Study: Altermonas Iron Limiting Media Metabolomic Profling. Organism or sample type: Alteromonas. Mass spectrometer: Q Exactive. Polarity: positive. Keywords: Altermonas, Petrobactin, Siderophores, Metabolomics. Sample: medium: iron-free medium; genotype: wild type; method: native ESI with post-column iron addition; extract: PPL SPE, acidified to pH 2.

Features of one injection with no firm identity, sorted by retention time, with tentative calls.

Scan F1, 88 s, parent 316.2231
- MAIN PEAKS (above 15% of base peak): 171.1491 [C9H19N2O+]	199.1440 [C10H19N2O2+]
- OTHER PEAKS (below 15%): 118.0864	217.1546 [C10H21N2O3+ (C5H9NO lost)]
What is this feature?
[M+H]+ of C15H29N3O4; a weak lead is CC(C)C(N)C(=O)NC(C(=O)NC(C(=O)O)C(C)C)C(C)C or something close to it.
Possible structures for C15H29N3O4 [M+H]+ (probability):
- CC(C)C(N)C(=O)NC(C(=O)NC(C(=O)O)C(C)C)C(C)C: 0.44
- other: 0.56

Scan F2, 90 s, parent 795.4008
- MAIN PEAKS (above 15% of base peak): 86.0607 [C4H8NO+]	127.0869 [C6H11N2O+]	129.1028 [C6H13N2O+]	155.0816 [C7H11N2O2+]	171.0764 [C7H11N2O3+]	187.1078 [C8H15N2O3+]	244.1300	268.1294	339.1666	357.1773	453.2437	454.2310	495.2560	511.2513	795.3992 [precursor]
- OTHER PEAKS (below 15%): 116.0711 [C5H10NO2+]	226.1181 [C10H16N3O3+]	242.1145
What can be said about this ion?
Ion formula probably C34H55N10O12+.

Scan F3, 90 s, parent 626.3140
- MAIN PEAKS (above 15% of base peak): 86.0606 [C4H8NO+]	171.0764 [C7H11N2O3+]	189.0870 [C7H13N2O4+]	286.1396 [C12H20N3O5+]	456.2088 [C19H30N5O8+]
- OTHER PEAKS (below 15%): 86.0968	127.0867 [C6H11N2O+]	143.0815 [C6H11N2O2+]	143.1178 [C7H15N2O+]	155.0815 [C7H11N2O2+]	183.0767 [C8H11N2O3+]	211.1074	268.1289 [C12H18N3O4+]	343.1609	381.1765	410.2397	582.2999	626.3116 [precursor]
What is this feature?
Ion C27H44N7O10+, likely [M+H]+ of C27H43N7O10; structure open.

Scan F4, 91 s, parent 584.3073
- MAIN PEAKS (above 15% of base peak): 86.0606 [C4H8NO+]	127.0867 [C6H11N2O+]	155.0814 [C7H11N2O2+]	169.0972 [C8H13N2O2+]	171.0764 [C7H11N2O3+]	244.1291 [C10H18N3O4+]	286.1396	414.1988 [C17H28N5O7+]
- OTHER PEAKS (below 15%): 86.0970 [C5H12N+]	141.1024 [C7H13N2O+]	143.0815 [C6H11N2O2+]	143.1181 [C7H15N2O+]	189.0869 [C7H13N2O4+]	226.1186 [C10H16N3O3+]	268.1293	301.1503	311.1712	339.1668
Identity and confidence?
Ion formula probably C25H42N7O9+.

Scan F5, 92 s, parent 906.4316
- MAIN PEAKS (above 15% of base peak): 86.0606 [C4H8NO+]	127.0867 [C6H11N2O+]	155.0815 [C7H11N2O2+]	171.0764 [C7H11N2O3+]	211.1077 [C10H15N2O3+]	226.1183 [C10H16N3O3+]	244.1290 [C10H18N3O4+]	268.1293	339.1665	414.1985	493.2426	511.2513	681.3171	778.3720	906.4326 [precursor]
- OTHER PEAKS (below 15%): 114.0554 [C5H8NO2+]	169.0972 [C8H13N2O2+]	568.2719
Which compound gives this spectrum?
Ion formula probably C39H60N11O14+.

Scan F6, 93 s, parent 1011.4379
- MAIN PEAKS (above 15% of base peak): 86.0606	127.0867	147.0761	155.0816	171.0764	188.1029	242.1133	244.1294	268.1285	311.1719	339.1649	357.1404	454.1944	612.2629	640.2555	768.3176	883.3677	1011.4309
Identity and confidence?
Low-mass fragments fit 171.0764 C7H11N2O3+, 155.0816 C7H11N2O2+, 147.0761 C5H11N2O3+, 127.0867 C6H11N2O+, 86.0606 C4H8NO+.

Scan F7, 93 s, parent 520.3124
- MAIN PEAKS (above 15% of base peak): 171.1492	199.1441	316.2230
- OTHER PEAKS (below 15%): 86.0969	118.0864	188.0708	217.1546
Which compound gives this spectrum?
Not annotated.

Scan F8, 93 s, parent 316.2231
- MAIN PEAKS (above 15% of base peak): 171.1491 [C9H19N2O+]	199.1441 [C10H19N2O2+]
- OTHER PEAKS (below 15%): 118.0865	217.1546 [C10H21N2O3+ (C5H9NO lost)]
Best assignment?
[M+H]+ of C15H29N3O4; a weak lead is CC(C)C(N)C(=O)NC(C(=O)NC(C(=O)O)C(C)C)C(C)C or something close to it.
Possible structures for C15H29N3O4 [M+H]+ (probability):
- CC(C)C(N)C(=O)NC(C(=O)NC(C(=O)O)C(C)C)C(C)C: 0.44
- other: 0.56

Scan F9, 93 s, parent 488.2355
- MAIN PEAKS (above 15% of base peak): 86.0606 [C4H8NO+]	143.0816 [C6H11N2O2+]	171.0764 [C7H11N2O3+]	318.1295 [C12H20N3O7+]
- OTHER PEAKS (below 15%): 86.0969 [C5H12N+]	137.0234	143.1179 [C7H15N2O+]	148.0605 [C5H10NO4+]	187.0717 [C7H11N2O4+]	188.0704 [C11H10NO2+]	189.0869 [C7H13N2O4+]	205.0817 [C7H13N2O5+]	300.1172	302.1710
Best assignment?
[M+H]+ of C20H33N5O9; a weak lead is CC(C)CC(NC(=O)CN)C(=O)N1CC(O)CC1C(=O)NCC(=O)NC(CCC(=O)O)C(=O)O or something close to it. Likely class: Carboxylic acids and derivatives.
Possible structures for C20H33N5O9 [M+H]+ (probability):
- CC(C)CC(NC(=O)CN)C(=O)N1CC(O)CC1C(=O)NCC(=O)NC(CCC(=O)O)C(=O)O: 0.41
- CCC(C)C(NC(=O)CN)C(=O)N1CC(O)CC1C(=O)NCC(=O)NC(CCC(=O)O)C(=O)O (in silico): 0.04
- other: 0.55

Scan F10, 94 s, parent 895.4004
- MAIN PEAKS (above 15% of base peak): 86.0606 [C4H8NO+]	127.0867 [C6H11N2O+]	155.0816 [C7H11N2O2+]	171.0765 [C7H11N2O3+]	173.0921 [C7H13N2O3+]	250.1190	268.1284 [C12H18N3O4+]	270.1450	831.4013	895.3979 [precursor]
- OTHER PEAKS (below 15%): 139.0868 [C7H11N2O+]	165.1018 [C9H13N2O+]	181.0972	245.0955	327.1674	351.1661	505.2382	626.2574
What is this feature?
[M+H]+ of C38H58N10O13S; a weak lead is CSCCC(NC(=O)C1CCCN1C(=O)CNC(=O)C1CC(O)CN1C(=O)C1CCCN1C(=O)CNC(=O)C1CC(O)CN1C(=O)C1CCCN1C(=O)CN)C(=O)NCC(=O)O or something close to it.

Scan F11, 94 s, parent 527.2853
- MAIN PEAKS (above 15% of base peak): 116.0708 [C5H10NO2+]	127.0868 [C6H11N2O+]	132.0657 [C5H10NO3+]	143.1181 [C7H15N2O+]	155.0814 [C7H11N2O2+]	171.1127 [C8H15N2O2+]	173.0921 [C7H13N2O3+]	187.1078 [C8H15N2O3+]	188.0704 [C11H10NO2+]	229.1183 [C10H17N2O4+]	286.1392 [C12H20N3O5+]	357.1765 [C15H25N4O6+]	371.1927 [C16H27N4O6+]	527.2843 [precursor]
- OTHER PEAKS (below 15%): 86.0971 [C5H12N+]	256.1292 [C11H18N3O4+]	263.1387 [C14H19N2O3+]	412.2180 [C18H30N5O6+]
Annotation?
Ion formula probably C23H39N6O8+.

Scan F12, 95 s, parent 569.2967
- MAIN PEAKS (above 15% of base peak): 155.0815 [C7H11N2O2+]	171.0764 [C7H11N2O3+]	229.1183 [C10H17N2O4+]	399.1870 [C17H27N4O7+]
- OTHER PEAKS (below 15%): 86.0606 [C4H8NO+]	86.0970	116.0709 [C5H10NO2+]	127.0867 [C6H11N2O+]	132.0655 [C5H10NO3+]	143.0816 [C6H11N2O2+]	143.1179 [C7H15N2O+]	173.0923 [C7H13N2O3+]	226.1181	268.1294 [C12H18N3O4+]	286.1396 [C12H20N3O5+]	342.1837	398.2036	454.2497 [C17H36N5O9+]
Which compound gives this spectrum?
Ion C25H41N6O9+, likely [M+H]+ of C25H40N6O9; structure open.
Possible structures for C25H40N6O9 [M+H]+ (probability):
- CC(C)CC(NC(=O)CN)C(=O)N1CC(O)CC1C(=O)NCC(=O)N1CCCC1C(=O)N1CC(O)CC1C(=O)O (in silico): 0.08
- CCC(C)C(NC(=O)CN)C(=O)N1CC(O)CC1C(=O)NCC(=O)N1CCCC1C(=O)N1CC(O)CC1C(=O)O (in silico): 0.03
- other: 0.89

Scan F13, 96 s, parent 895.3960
- MAIN PEAKS (above 15% of base peak): 86.0607 [C4H8NO+]	127.0867 [C6H11N2O+]	155.0815 [C7H11N2O2+]	171.0766 [C7H11N2O3+]	173.0923 [C7H13N2O3+]	250.1190	268.1290	270.1451	831.4017	895.3965 [precursor]
- OTHER PEAKS (below 15%): 165.1023 [C9H13N2O+]	181.0969	183.0764	245.0953	408.1859	505.2390	507.2549	626.2570
Annotation?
[M+H]+ of C38H58N10O13S; a weak lead is CSCCC(NC(=O)C1CCCN1C(=O)CNC(=O)C1CC(O)CN1C(=O)C1CCCN1C(=O)CNC(=O)C1CC(O)CN1C(=O)C1CCCN1C(=O)CN)C(=O)NCC(=O)O or something close to it.

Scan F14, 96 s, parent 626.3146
- MAIN PEAKS (above 15% of base peak): 86.0606 [C4H8NO+]	171.0764 [C7H11N2O3+]	189.0870 [C7H13N2O4+]	286.1396 [C12H20N3O5+]	456.2088 [C19H30N5O8+]
- OTHER PEAKS (below 15%): 86.0969	127.0867 [C6H11N2O+]	143.0815 [C6H11N2O2+]	143.1179 [C7H15N2O+]	155.0815 [C7H11N2O2+]	183.0762	211.1077	268.1291 [C12H18N3O4+]	343.1613	381.1776	410.2404	626.3168 [precursor]
Best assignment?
Ion C27H44N7O10+, likely [M+H]+ of C27H43N7O10; structure open.

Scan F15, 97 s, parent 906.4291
- MAIN PEAKS (above 15% of base peak): 86.0607 [C4H8NO+]	127.0869 [C6H11N2O+]	155.0816 [C7H11N2O2+]	171.0768 [C7H11N2O3+]	211.1078 [C10H15N2O3+]	244.1292 [C10H18N3O4+]	268.1287 [C12H18N3O4+]	339.1680	414.1979	511.2509	778.3741	906.4291 [precursor]
- OTHER PEAKS (below 15%): 142.0497 [C6H8NO3+]	165.1021 [C9H13N2O+]	226.1191 [C10H16N3O3+]	325.1521	396.1865	568.2735
Best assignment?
Ion formula probably C39H60N11O14+.

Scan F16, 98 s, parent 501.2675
- MAIN PEAKS (above 15% of base peak): 86.0605 [C4H8NO+]	86.0969 [C5H12N+]	127.0868 [C6H11N2O+]	129.0659 [C5H9N2O2+]	132.0656 [C5H10NO3+]	155.0815 [C7H11N2O2+]	169.1334 [C9H17N2O+]	197.1284 [C10H17N2O2+]	212.1029 [C9H14N3O3+]	257.1242	260.1240 [C10H18N3O5+]	268.1653 [C13H22N3O3+]	325.1869	331.1609 [C13H23N4O6+]	342.2133	370.2085 [C16H28N5O5+]
- OTHER PEAKS (below 15%): 143.1178 [C7H15N2O+]	216.0979 [C8H14N3O4+]
Annotation?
Ion C21H37N6O8+, likely [M+H]+ of C21H36N6O8; structure open. Likely class: Polypeptides.

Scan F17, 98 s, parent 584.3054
- MAIN PEAKS (above 15% of base peak): 86.0605 [C4H8NO+]	169.0971 [C8H13N2O2+]	171.0763 [C7H11N2O3+]	244.1291 [C10H18N3O4+]	339.1662	414.2001
- OTHER PEAKS (below 15%): 86.0970 [C5H12N+]	127.0867 [C6H11N2O+]	141.1022 [C7H13N2O+]	143.0815 [C6H11N2O2+]	143.1179 [C7H15N2O+]	155.0815 [C7H11N2O2+]	226.1187 [C10H16N3O3+]	268.1290 [C12H18N3O4+]	286.1397	301.1500	311.1713	584.3092 [precursor]
Best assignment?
Ion formula probably C25H42N7O9+.

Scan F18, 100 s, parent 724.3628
- MAIN PEAKS (above 15% of base peak): 116.0710 [C5H10NO2+]	127.0868 [C6H11N2O+]	155.0815 [C7H11N2O2+]	171.0764 [C7H11N2O3+]	173.0921 [C7H13N2O3+]	286.1395 [C12H20N3O5+]	383.1924	440.2137	724.3621 [precursor]
- OTHER PEAKS (below 15%): 86.0606 [C4H8NO+]	101.0714 [C4H9N2O+]	129.1024 [C6H13N2O+]	169.0972 [C8H13N2O2+]	226.1181 [C10H16N3O3+]	266.1141	268.1302	283.1401	341.1830
Identity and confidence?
Ion formula probably C31H50N9O11+.

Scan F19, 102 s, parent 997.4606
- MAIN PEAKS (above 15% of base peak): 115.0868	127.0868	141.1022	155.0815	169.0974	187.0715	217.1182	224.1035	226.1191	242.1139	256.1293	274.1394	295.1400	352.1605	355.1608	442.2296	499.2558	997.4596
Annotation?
Low-mass fragments fit 169.0974 C8H13N2O2+, 127.0868 C6H11N2O+, 115.0868 C5H11N2O+.

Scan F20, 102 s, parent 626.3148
- MAIN PEAKS (above 15% of base peak): 86.0606 [C4H8NO+]	171.0764 [C7H11N2O3+]	189.0869 [C7H13N2O4+]	286.1396 [C12H20N3O5+]	456.2088 [C19H30N5O8+]
- OTHER PEAKS (below 15%): 86.0970	127.0867 [C6H11N2O+]	143.0815 [C6H11N2O2+]	143.1178 [C7H15N2O+]	155.0815 [C7H11N2O2+]	183.0763	211.1078	229.1546	268.1290 [C12H18N3O4+]	343.1607	381.1770	410.2393	626.3162 [precursor]
Best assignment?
Ion formula probably C27H44N7O10+.

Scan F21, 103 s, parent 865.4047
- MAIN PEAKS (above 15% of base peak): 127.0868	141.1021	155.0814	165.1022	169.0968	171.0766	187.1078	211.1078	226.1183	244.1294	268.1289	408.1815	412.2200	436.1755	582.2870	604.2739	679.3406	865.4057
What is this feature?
Low-mass fragments fit 171.0766 C7H11N2O3+, 127.0868 C6H11N2O+.

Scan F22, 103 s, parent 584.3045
- MAIN PEAKS (above 15% of base peak): 86.0606 [C4H8NO+]	169.0972 [C8H13N2O2+]	171.0764 [C7H11N2O3+]	244.1291 [C10H18N3O4+]	339.1662	414.1993 [C17H28N5O7+]
- OTHER PEAKS (below 15%): 86.0968	127.0868 [C6H11N2O+]	141.1022 [C7H13N2O+]	143.0816 [C6H11N2O2+]	143.1179 [C7H15N2O+]	155.0814 [C7H11N2O2+]	226.1184 [C10H16N3O3+]	229.1546	268.1290 [C12H18N3O4+]	301.1503	311.1712	584.3054 [precursor]
Which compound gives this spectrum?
Ion formula probably C25H42N7O9+.

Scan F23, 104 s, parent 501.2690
- MAIN PEAKS (above 15% of base peak): 229.1546 [C11H21N2O3+]	331.1610 [C13H23N4O6+]
- OTHER PEAKS (below 15%): 86.0606 [C4H8NO+]	86.0970 [C5H12N+]	127.0868	143.1181	155.0815 [C7H11N2O2+]	159.0766	171.0765	183.1493	212.1030 [C9H14N3O3+]	216.0981 [C8H14N3O4+]	260.1242 [C10H18N3O5+]	269.1609	273.1186	286.1397	313.1510 [C13H21N4O5+]	342.2149
Best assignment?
Ion C21H37N6O8+, likely [M+H]+ of C21H36N6O8; structure open. This scan alone may not settle the call.

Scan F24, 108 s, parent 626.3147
- MAIN PEAKS (above 15% of base peak): 86.0606 [C4H8NO+]	171.0763 [C7H11N2O3+]	189.0869 [C7H13N2O4+]	286.1396 [C12H20N3O5+]	456.2087 [C19H30N5O8+]
- OTHER PEAKS (below 15%): 86.0969	127.0867 [C6H11N2O+]	143.0814 [C6H11N2O2+]	143.1179 [C7H15N2O+]	155.0815 [C7H11N2O2+]	183.0764	211.1078	229.1545	268.1290 [C12H18N3O4+]	343.1607	381.1762	410.2397	626.3167 [precursor]
What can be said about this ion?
Ion C27H44N7O10+, likely [M+H]+ of C27H43N7O10; structure open.

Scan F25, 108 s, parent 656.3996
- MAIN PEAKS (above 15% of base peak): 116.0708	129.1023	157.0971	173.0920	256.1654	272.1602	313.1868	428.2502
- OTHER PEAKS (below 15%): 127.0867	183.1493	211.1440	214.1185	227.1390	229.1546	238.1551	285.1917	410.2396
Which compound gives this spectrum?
Low-mass fragments fit 173.0920 C7H13N2O3+, 129.1023 C6H13N2O+, 116.0708 C5H10NO2+.
